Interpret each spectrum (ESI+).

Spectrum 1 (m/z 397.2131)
**Large (> 50 %)** 166.086 [C9H12NO2+],272.127 [C16H18NO3+ loss of C7H11NO]
**Medium (10–50 %)** 86.096 [C5H12N+],107.049 [C7H7O+],126.091 [C7H12NO+],209.165 [C12H21N2O+ loss of C11H8O3],254.186,291.170 [C16H23N2O3+ loss of C7H6O],397.218
**Small (≤ 10 %)** 63.016,72.082,81.070 [C6H9+],116.070 [C5H10NO2+],118.989,138.091 [C8H12NO+],141.102 [C7H13N2O+],152.070 [C8H10NO2+],167.090,171.113 [C8H15N2O2+],209.116 [C12H17O3+ loss of C11H12N2O],231.149 [C14H19N2O+ loss of C9H10O3],258.112 [C15H16NO3+ loss of C8H13NO],273.130,273.158,315.119
Call: Ion formula probably C23H29N2O4+. Retention time: 3.8 min.

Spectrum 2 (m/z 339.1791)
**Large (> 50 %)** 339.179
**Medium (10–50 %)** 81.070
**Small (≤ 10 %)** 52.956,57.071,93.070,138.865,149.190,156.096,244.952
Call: Tentatively Trimethylolpropane trimethacrylate, C=C(C)C(=O)OCC(CC)(COC(=O)C(=C)C)COC(=O)C(=C)C (C18H26O6, [M+H]+). Retention time: 4.7 min.

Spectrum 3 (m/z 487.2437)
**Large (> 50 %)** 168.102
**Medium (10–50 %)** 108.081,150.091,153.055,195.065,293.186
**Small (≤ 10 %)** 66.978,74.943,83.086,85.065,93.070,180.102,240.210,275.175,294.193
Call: By mass alone: 153.055 C8H9O3+, 150.091 C9H12NO+, 108.081 C7H10N+, 83.086 C6H11+. Tentative formulas, best first: C26H35N2O7+, score 0.41. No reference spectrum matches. Retention time: 4.0 min.

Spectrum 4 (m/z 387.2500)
**Large (> 50 %)** 83.086 [C6H11+]
**Medium (10–50 %)** 55.055 [C4H7+],69.070 [C5H9+],93.070 [C7H9+],97.101 [C7H13+],111.080 [C7H11O+],125.096 [C8H13O+],143.070 [C7H11O3+],157.086 [C8H13O3+],175.097 [C8H15O4+],341.148,387.248 [precursor]
**Small (≤ 10 %)** 55.018 [C3H3O+],79.054 [C6H7+],81.070 [C6H9+],95.086 [C7H11+],97.065 [C6H9O+],107.049 [C7H7O+],135.080 [C9H11O+],137.059 [C8H9O2+],139.076 [C8H11O2+],159.118 [C12H15+],165.056,167.070 [C9H11O3+],171.119,179.932,181.049 [C9H9O4+],189.111 [C9H17O4+ loss of C15H18],191.069 [C11H11O3+ loss of C13H24O],193.776,213.113 [C11H17O4+ loss of C13H18],227.128 [C12H19O4+ loss of C12H16],305.078,342.147,351.122,351.232 [C24H31O2+ loss of 2 H2O]
Call: Ion formula probably C24H35O4+. Retention time: 4.0 min.

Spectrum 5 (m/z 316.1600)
**Large (> 50 %)** 256.136 [C13H22NO2S+ loss of C2H4O2]
**Medium (10–50 %)** 158.027 [C6H8NO2S+ loss of C9H18O2],210.131 [C12H20NS+ loss of C3H6O4],270.153 [C14H24NO2S+ loss of CH2O2],316.158 [precursor]
**Small (≤ 10 %)** 69.070,84.081 [C5H10N+],93.070 [C7H9+],100.021,107.085,145.020,157.103,187.076 [C12H11O2+ loss of C3H15NO2S],212.201 [C13H26NO+ loss of C2O3S],229.134,256.095
Call: Ion formula probably C15H26NO4S+. Retention time: 4.2 min.

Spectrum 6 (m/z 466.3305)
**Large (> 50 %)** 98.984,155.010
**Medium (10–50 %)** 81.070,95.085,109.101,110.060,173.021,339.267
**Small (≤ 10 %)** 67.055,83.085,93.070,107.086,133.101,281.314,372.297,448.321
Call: By mass alone: 133.101 C10H13+, 110.060 C6H8NO+, 109.101 C8H13+, 107.086 C8H11+, 95.085 C7H11+, 93.070 C7H9+, 83.085 C6H11+, 81.070 C6H9+, 67.055 C5H7+. Formula: undetermined. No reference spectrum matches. Retention time: 6.1 min.

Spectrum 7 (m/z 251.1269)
**Large (> 50 %)** 133.065 [C9H9O+ loss of C5H10O3]
**Medium (10–50 %)** 81.070 [C6H9+ loss of C8H10O4],95.085 [C7H11+ loss of C7H8O4]
**Small (≤ 10 %)** 71.086 [C5H11+ loss of C9H8O4],86.000,100.090,107.085 [C8H11+ loss of C6H8O4],181.068,215.923,251.124
Call: C14H19O4+; most likely C14H18O4 as [M+H]+. No structure assigned. Retention time: 6.3 min.

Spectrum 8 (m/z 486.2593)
**Large (> 50 %)** 180.102 [C10H14NO2+]
**Medium (10–50 %)** 152.070 [C8H10NO2+],168.102 [C9H14NO2+],194.081 [C10H12NO3+]
**Small (≤ 10 %)** 56.001,81.070 [C6H9+],158.090,166.086 [C9H12NO2+],293.185,327.405,399.024,463.113
Call: C26H36N3O6+; most likely C26H35N3O6 as [M+H]+. No structure assigned. Retention time: 4.2 min.
Ranked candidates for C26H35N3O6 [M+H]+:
CCC1C(=O)NC(Cc2[nH]c(Cc3[nH]c(C=O)c(C)c3CCC(=O)O)c(CCC(=O)O)c2C)C1C (in silico) 0.12
other 0.88

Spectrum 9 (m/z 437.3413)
**Large (> 50 %)** 437.339 [precursor]
**Medium (10–50 %)** 81.070 [C6H9+],95.086 [C7H11+],109.101 [C8H13+],121.101 [C9H13+],133.101 [C10H13+],135.117 [C10H15+],215.143 [C15H19O+],266.283,284.294
**Small (≤ 10 %)** 67.055 [C5H7+],93.070 [C7H9+],97.101 [C7H13+],105.070 [C8H9+],107.085 [C8H11+],119.086 [C9H11+],123.080 [C8H11O+],123.117 [C9H15+],137.132 [C10H17+],145.101 [C11H13+],147.116 [C11H15+],149.132 [C11H17+],157.101 [C12H13+],163.111 [C11H15O+],173.132 [C13H17+],175.149 [C13H19+],185.133 [C14H17+],189.163 [C14H21+],191.180 [C14H23+],197.133 [C15H17+],199.147 [C15H19+],201.162,229.159 [C16H21O+],238.041,372.139,419.330 [C30H43O+ loss of H2O]
Call: Composition C30H45O2+; not identified further. Retention time: 6.3 min.

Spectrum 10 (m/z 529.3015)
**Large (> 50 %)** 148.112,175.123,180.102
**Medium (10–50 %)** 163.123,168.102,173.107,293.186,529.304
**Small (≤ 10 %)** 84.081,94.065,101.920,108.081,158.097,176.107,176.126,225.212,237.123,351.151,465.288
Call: By mass alone: 173.107 C11H13N2+, 168.102 C9H14NO2+, 163.123 C10H15N2+, 158.097 C11H12N+, 148.112 C10H14N+, 94.065 C6H8N+. Tentative formulas, best first: C28H41N4O6+, score 0.17. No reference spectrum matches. Retention time: 3.8 min.

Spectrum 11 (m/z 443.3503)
**Large (> 50 %)** 165.091 [C10H13O2+]
**Medium (10–50 %)** 69.070 [C5H9+],123.044 [C7H7O2+]
**Small (≤ 10 %)** 57.998,74.085,83.085 [C6H11+],95.086 [C7H11+],97.101 [C7H13+],122.018,125.096 [C8H13O+],133.103,149.096 [C10H13O+],261.157,276.132
Call: Ion formula probably C29H47O3+. Retention time: 6.6 min.

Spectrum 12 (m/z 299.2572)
**Large (> 50 %)** 299.258 [precursor]
**Medium (10–50 %)** 57.070 [C4H9+],69.070 [C5H9+],71.086 [C5H11+],81.070 [C6H9+],83.085 [C6H11+],85.101 [C6H13+],95.085 [C7H11+],109.101 [C8H13+ loss of C10H22O3],282.278
**Small (≤ 10 %)** 55.055 [C4H7+],57.034 [C3H5O+],62.060,66.943,67.054 [C5H7+],72.044,79.920,97.101 [C7H13+],103.075 [C5H11O2+ loss of C13H24O],111.117 [C8H15+ loss of C10H20O3],123.116 [C9H15+ loss of C9H20O3],145.829
Call: Composition C18H35O3+; not identified further. Likely class: Glycerolipids. Retention time: 6.0 min.

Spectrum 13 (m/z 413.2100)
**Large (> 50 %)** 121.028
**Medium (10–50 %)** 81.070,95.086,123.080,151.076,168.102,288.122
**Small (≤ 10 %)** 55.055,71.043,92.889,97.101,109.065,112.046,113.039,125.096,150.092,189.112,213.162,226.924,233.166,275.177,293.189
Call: By mass alone: 168.102 C9H14NO2+, 151.076 C9H11O2+, 150.092 C9H12NO+, 125.096 C8H13O+, 123.080 C8H11O+, 109.065 C7H9O+, 97.101 C7H13+, 95.086 C7H11+, 81.070 C6H9+, 55.055 C4H7+. Tentative formulas, best first: C20H33N2O5S+, score 0.14. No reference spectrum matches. Retention time: 4.0 min.

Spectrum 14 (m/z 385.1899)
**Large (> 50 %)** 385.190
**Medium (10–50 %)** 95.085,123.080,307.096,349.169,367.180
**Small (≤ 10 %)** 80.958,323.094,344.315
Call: Losses from the precursor: H2O to 367.180, 2 H2O to 349.169. Tentative formulas, best first: C25H25N2O2+, score 0.78; C16H35O6P2+, score 0.15. Top candidate: [M+H]+ of C25H24N2O2. If C25H25N2O2+: fragments: 367.180 C25H23N2O+, 349.169 C25H21N2+, 123.080 C8H11O+, 95.085 C7H11+. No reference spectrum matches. Retention time: 4.3 min.

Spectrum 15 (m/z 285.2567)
**Large (> 50 %)** 285.257 [precursor]
**Medium (10–50 %)** 81.070 [C6H9+],95.085 [C7H11+ loss of C14H22],107.086 [C8H11+ loss of C13H22],109.101 [C8H13+ loss of C13H20],121.101 [C9H13+ loss of C12H20],123.117 [C9H15+ loss of C12H18],135.117 [C10H15+ loss of C11H18],149.132 [C11H17+ loss of C10H16],163.148 [C12H19+ loss of C9H14],175.148 [C13H19+ loss of C8H14],189.163,197.097,215.107,267.174
**Small (≤ 10 %)** 55.055 [C4H7+],69.070 [C5H9+],83.086 [C6H11+],93.070 [C7H9+ loss of C14H24],133.101 [C10H13+ loss of C11H20],161.132 [C12H17+ loss of C9H16],225.128,243.138,255.296
Call: Composition C21H33+; not identified further. Likely class: Steroids and steroid derivatives. Retention time: 5.9 min.
Ranked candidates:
pregnanediol, CC(O)C1CCC2C3CCC4CC(O)CCC4(C)C3CCC12C as [M+H-2H2O]+ 0.44
5alpha-pregnene-3beta-ol, C=CC1CCC2C3CCC4CC(O)CCC4(C)C3CCC12C as [M+H-H2O]+ 0.04
other 0.52

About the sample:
Source: Homo sapiens
Instrument: Q Exactive
Time: visit 1
Extract: ethanol-water (9:1)
Material: stool
Method: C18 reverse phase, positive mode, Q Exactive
Treatment: sleep restriction/sleep loss
Title: ONR Primary - Stool
Repository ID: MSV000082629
